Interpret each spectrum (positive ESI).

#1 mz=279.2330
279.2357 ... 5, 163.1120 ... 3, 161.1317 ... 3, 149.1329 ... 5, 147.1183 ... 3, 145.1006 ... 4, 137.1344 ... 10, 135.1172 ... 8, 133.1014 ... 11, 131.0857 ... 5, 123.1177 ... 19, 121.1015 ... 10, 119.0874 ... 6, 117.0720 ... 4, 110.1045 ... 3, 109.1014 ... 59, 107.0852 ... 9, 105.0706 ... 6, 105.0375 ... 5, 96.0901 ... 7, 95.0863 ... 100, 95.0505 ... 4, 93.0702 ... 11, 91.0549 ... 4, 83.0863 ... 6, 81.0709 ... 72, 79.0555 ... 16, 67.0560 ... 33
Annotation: Probably FA 18:3, C18H30O2, as [M+H]+. Retention 6.4 min.
Peaks:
81.0709 C6H9+
83.0863 C6H11+
93.0702 C7H9+
95.0863 C7H11+
105.0706 C8H9+
107.0852 C8H11+
109.1014 C8H13+
121.1015 C9H13+
123.1177 C9H15+
131.0857 C10H11+
133.1014 C10H13+
135.1172 C10H15+
149.1329 C11H17+

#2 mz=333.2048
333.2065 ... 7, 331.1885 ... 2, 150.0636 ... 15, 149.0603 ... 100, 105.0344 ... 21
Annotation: Ion formula probably C18H30NaO4+. Another ion of the same compound would help confirm this. Retention 6.4 min.
Peaks:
105.0344 C7H5O+
149.0603 C9H9O2+
333.2065 C18H30NaO4+ precursor

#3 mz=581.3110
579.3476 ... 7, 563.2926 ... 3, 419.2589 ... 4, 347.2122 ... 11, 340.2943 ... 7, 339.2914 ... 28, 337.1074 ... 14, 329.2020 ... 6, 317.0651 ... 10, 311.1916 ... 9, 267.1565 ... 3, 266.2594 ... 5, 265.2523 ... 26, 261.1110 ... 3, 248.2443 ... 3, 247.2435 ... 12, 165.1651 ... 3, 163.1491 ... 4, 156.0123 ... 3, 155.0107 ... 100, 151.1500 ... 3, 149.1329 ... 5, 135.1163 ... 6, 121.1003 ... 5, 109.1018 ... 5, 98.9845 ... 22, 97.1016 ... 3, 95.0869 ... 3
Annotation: A weak lead: LPI 18:1, C27H51O12P, [M+H-H2O]+. Retention 6.5 min.
Peaks:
98.9845 H4O4P+
109.1018 C8H13+
121.1003 C9H13+
135.1163 C10H15+
149.1329 C11H17+
155.0107 C3H8O5P+
247.2435 C18H31+
265.2523 C18H33O+
339.2914 C21H39O3+

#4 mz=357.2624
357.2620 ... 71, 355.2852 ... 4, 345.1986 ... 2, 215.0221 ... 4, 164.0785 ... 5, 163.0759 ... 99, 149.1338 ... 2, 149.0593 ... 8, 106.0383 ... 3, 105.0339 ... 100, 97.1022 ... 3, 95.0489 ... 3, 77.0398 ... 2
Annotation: Formula candidates: C20H37O5+ (score 0.36, explains 67%). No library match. Retention 6.6 min.

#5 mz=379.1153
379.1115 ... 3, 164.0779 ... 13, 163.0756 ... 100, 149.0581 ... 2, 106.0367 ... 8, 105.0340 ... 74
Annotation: Ion C20H20NaO6+, likely [M+Na]+ of C20H20O6; structure open. Retention 6.7 min.
Chance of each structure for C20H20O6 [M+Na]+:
CC(COC(=O)C(C)OC(=O)c1ccccc1)OC(=O)c1ccccc1 (in silico): 0.06
CC(COC(=O)c1ccccc1)OC(=O)C(C)OC(=O)c1ccccc1 (in silico): 0.04
something else: 0.90
Peaks:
105.0340 C7H5O+
163.0756 C10H11O2+
379.1115 C20H20NaO6+ precursor

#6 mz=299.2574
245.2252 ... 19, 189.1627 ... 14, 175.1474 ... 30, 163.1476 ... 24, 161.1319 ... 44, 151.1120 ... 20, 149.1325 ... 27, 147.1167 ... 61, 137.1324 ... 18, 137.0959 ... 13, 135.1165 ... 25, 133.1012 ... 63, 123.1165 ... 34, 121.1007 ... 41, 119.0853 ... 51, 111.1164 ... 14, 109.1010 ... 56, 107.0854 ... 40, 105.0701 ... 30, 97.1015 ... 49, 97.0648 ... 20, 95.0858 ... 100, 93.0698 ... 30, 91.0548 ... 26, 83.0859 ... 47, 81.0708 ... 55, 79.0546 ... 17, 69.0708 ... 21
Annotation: A weak lead: FA 18:1;O, C18H34O3, [M+H]+. Retention 6.8 min.
Peaks:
69.0708 C5H9+
79.0546 C6H7+
81.0708 C6H9+
83.0859 C6H11+
91.0548 C7H7+
93.0698 C7H9+
95.0858 C7H11+
97.0648 C6H9O+
97.1015 C7H13+
105.0701 C8H9+
107.0854 C8H11+
109.1010 C8H13+
111.1164 C8H15+
119.0853 C9H11+
121.1007 C9H13+
123.1165 C9H15+
133.1012 C10H13+
135.1165 C10H15+
137.0959 C9H13O+
137.1324 C10H17+
147.1167 C11H15+
149.1325 C11H17+
151.1120 C10H15O+
161.1319 C12H17+
163.1476 C12H19+
245.2252 C18H29+

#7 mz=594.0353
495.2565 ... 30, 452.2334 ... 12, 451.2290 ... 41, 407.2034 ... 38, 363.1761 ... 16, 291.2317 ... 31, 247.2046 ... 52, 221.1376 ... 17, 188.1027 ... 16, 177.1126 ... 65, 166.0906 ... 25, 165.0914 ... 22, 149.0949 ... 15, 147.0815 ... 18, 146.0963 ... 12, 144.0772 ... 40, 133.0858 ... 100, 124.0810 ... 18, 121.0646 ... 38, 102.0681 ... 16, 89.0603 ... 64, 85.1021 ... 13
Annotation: Fragments with one fitting formula: 146.0963 C10H12N+, 89.0603 C4H9O2+, 85.1021 C6H13+. Possible markers: 89.0603 (polyethylene glycol unit). Formula: undetermined. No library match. Retention 6.9 min.

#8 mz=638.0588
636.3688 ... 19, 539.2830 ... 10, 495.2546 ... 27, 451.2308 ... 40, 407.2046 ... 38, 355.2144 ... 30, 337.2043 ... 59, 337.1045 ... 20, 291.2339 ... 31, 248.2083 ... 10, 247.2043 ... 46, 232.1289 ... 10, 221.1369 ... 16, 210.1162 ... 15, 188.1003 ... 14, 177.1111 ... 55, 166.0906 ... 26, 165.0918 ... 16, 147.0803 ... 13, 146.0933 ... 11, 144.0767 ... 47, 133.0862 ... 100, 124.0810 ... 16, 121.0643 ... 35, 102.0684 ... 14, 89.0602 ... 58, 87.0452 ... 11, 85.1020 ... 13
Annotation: Fragments with one fitting formula: 144.0767 C5H10N3O2+, 89.0602 C4H9O2+, 85.1020 C6H13+. Possible markers: 89.0602 (polyethylene glycol unit). Formula: undetermined. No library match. Retention 6.9 min.

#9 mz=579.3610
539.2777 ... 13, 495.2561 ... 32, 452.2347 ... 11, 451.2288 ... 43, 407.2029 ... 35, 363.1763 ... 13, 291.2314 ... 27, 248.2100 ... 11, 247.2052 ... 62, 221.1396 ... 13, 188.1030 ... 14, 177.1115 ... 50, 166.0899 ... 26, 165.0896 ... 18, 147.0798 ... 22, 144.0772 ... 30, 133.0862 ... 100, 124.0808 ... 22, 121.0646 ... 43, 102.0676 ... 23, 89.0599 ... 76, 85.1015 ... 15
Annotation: Fragments with one fitting formula: 89.0599 C4H9O2+, 85.1015 C6H13+. Possible markers: 89.0599 (polyethylene glycol unit). Formula: undetermined. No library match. Retention 6.9 min.

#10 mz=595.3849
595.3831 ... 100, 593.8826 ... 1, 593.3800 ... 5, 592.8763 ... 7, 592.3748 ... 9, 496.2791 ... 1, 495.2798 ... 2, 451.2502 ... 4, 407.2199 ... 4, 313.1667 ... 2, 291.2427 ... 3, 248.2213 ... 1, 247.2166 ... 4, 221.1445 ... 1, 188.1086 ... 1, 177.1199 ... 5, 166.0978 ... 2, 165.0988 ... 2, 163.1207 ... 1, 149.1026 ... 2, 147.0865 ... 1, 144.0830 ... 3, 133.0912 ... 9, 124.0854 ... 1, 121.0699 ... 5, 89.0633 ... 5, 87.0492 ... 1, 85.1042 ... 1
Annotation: Ion formula probably C31H56NaO9+. A better scan would help confirm this. Retention 7.1 min.

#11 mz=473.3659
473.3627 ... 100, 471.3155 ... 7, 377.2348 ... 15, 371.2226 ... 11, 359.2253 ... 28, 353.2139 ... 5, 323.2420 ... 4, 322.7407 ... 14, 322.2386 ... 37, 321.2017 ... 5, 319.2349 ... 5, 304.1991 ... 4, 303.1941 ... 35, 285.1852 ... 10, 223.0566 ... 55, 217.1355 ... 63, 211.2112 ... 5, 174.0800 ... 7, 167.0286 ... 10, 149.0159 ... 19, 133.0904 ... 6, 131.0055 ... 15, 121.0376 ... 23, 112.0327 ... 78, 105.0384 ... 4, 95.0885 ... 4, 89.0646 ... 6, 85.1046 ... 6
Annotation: Ion formula probably C30H49O4+. A better scan would help confirm this. Some main peaks are unassigned, so the spectrum may be mixed. Retention 7.1 min.

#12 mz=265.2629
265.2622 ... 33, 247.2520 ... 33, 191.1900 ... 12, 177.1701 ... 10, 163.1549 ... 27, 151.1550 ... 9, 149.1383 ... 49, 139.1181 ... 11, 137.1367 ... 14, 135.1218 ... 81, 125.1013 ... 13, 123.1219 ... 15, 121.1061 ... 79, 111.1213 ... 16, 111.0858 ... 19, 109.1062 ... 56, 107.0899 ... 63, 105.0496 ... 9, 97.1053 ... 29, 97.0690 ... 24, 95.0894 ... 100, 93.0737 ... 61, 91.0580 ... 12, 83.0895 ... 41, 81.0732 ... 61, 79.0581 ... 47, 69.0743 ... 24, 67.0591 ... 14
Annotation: Ion formula probably C17H33N2+. Some main peaks are unassigned, so the spectrum may be mixed. Retention 7.2 min.

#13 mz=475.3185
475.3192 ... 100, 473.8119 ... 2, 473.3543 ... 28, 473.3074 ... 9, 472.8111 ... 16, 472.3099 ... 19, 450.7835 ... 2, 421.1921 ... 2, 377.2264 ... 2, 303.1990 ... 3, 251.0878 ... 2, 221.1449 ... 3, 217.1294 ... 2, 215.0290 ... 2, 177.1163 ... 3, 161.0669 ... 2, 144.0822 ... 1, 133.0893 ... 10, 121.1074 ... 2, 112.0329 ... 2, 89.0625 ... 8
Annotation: Ion formula probably C27H43N2O5+. This spectrum alone may not be enough to confirm it. Retention 7.3 min.

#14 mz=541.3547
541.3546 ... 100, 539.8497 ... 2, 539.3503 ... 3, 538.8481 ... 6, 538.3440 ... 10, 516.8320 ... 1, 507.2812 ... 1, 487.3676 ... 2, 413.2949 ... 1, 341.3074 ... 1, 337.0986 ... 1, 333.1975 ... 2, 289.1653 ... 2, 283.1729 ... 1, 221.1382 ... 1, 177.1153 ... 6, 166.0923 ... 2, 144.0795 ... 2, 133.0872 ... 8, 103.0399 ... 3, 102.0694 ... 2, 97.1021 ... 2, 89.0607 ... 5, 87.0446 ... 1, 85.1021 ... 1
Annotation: Fragments with one fitting formula: 103.0399 C4H7O3+, 97.1021 C7H13+, 89.0607 C4H9O2+, 87.0446 C4H7O2+, 85.1021 C6H13+. Possible markers: 89.0607 (polyethylene glycol unit). Formula: undetermined. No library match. Retention 7.3 min.

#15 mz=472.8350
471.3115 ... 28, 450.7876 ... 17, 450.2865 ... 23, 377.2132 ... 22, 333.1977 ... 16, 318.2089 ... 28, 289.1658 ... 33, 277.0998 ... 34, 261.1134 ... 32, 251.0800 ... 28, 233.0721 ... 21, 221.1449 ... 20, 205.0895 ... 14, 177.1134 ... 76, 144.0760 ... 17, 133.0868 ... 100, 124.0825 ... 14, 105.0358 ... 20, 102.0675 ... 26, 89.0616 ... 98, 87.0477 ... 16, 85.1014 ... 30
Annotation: Fragments with one fitting formula: 144.0760 C5H10N3O2+, 133.0868 C6H13O3+, 85.1014 C6H13+. Possible markers: 133.0868 (polyethylene glycol unit). Formula: undetermined. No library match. Retention 7.4 min.

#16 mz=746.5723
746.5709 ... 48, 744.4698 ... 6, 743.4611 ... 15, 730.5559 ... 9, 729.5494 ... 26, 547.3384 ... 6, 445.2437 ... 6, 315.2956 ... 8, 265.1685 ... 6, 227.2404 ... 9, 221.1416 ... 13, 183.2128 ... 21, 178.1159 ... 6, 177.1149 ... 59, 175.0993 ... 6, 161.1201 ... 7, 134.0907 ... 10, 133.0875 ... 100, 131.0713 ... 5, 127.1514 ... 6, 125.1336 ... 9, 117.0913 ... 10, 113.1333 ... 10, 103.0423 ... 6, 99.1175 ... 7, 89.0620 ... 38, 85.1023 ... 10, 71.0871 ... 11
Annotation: Fragments with one fitting formula: 131.0713 C6H11O3+, 125.1336 C9H17+, 117.0913 C6H13O2+, 113.1333 C8H17+, 99.1175 C7H15+. Formula: undetermined. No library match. Retention 7.4 min.

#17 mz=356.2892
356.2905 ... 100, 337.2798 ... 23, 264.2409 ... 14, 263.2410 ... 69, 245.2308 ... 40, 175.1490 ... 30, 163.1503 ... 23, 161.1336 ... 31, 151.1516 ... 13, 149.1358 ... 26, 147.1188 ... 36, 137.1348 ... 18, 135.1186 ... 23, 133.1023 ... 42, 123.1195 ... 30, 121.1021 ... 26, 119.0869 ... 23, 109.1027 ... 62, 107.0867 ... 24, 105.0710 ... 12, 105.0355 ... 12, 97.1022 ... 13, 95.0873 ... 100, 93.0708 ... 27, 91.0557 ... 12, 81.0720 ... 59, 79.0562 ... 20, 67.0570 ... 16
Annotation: Fragments with one fitting formula: 133.1023 C10H13+, 121.1021 C9H13+, 97.1022 C7H13+, 93.0708 C7H9+. Formula: undetermined. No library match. Retention 7.6 min.

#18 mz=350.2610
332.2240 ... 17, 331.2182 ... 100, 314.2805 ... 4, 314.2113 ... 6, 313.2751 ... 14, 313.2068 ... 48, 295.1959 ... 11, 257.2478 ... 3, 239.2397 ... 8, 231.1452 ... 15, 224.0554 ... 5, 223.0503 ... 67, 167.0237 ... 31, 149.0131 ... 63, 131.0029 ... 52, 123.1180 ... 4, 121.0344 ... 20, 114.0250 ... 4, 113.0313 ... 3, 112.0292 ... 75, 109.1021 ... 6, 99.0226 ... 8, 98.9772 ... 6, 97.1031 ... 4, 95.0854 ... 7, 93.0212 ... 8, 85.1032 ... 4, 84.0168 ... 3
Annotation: Fragments with one fitting formula: 109.1021 C8H13+, 95.0854 C7H11+. Formula: undetermined. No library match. Retention 7.9 min.

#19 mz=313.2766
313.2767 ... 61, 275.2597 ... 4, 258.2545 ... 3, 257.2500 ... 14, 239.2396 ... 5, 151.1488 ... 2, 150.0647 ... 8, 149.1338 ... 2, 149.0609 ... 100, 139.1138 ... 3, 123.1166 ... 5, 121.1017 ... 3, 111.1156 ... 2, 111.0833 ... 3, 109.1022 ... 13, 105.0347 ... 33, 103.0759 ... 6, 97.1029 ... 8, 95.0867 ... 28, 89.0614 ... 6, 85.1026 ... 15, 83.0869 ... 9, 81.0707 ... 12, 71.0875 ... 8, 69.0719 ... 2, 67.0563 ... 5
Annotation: Fragments with one fitting formula: 109.1022 C8H13+, 103.0759 C5H11O2+, 81.0707 C6H9+. Formula: undetermined. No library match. Retention 7.9 min.

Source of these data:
Source: Homo sapiens
MS platform: maXis
Preparation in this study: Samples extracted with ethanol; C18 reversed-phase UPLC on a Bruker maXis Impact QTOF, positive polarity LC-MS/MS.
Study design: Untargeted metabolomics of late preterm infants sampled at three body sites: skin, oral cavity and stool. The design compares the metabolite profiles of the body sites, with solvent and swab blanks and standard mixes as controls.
Clinical group: healthy late preterm infant
Material: feces
Method: C18 RP-UPLC maXis Impact positive mode
